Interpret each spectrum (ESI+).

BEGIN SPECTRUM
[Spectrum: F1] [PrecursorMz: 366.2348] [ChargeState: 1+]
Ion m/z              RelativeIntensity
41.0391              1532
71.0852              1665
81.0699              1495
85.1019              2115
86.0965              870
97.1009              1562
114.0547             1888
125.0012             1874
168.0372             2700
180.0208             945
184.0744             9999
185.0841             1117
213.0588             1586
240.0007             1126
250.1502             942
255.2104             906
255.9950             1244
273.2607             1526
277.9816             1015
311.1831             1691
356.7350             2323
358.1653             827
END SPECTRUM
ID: Fragments with one fitting formula: 114.0547 C5H8NO2+, 97.1009 C7H13+, 86.0965 C5H12N+, 85.1019 C6H13+, 81.0699 C6H9+, 71.0852 C5H11+, 41.0391 C3H5+. Formula: undetermined. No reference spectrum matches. Eluted at 13.0 min.

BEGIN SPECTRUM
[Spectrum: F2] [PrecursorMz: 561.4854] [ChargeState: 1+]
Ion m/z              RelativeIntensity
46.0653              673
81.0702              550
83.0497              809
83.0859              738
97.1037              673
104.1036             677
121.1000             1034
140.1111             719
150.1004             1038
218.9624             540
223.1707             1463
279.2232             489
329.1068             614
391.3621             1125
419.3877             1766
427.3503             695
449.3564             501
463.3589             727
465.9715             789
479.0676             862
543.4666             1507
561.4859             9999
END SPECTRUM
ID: Fragments with one fitting formula: 83.0859 C6H11+, 83.0497 C5H7O+, 81.0702 C6H9+, 46.0653 C2H8N+. Formula: undetermined. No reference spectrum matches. Eluted at 13.0 min.

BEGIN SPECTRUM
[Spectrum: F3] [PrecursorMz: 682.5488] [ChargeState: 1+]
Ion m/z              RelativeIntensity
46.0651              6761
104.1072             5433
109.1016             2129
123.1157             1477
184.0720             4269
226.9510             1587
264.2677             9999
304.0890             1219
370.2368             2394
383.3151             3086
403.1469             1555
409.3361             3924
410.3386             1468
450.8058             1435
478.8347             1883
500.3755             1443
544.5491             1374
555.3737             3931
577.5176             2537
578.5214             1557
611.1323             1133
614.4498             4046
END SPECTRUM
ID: Fragments with one fitting formula: 109.1016 C8H13+, 104.1072 C5H14NO+, 46.0651 C2H8N+. Formula: undetermined. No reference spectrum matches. Eluted at 13.0 min.

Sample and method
Organism: Homo sapiens
Mass spectrometer: 6545 Q-TOF LC/MS
Dose: 5 uL injection
Method: reversed-phase LC
Dataset: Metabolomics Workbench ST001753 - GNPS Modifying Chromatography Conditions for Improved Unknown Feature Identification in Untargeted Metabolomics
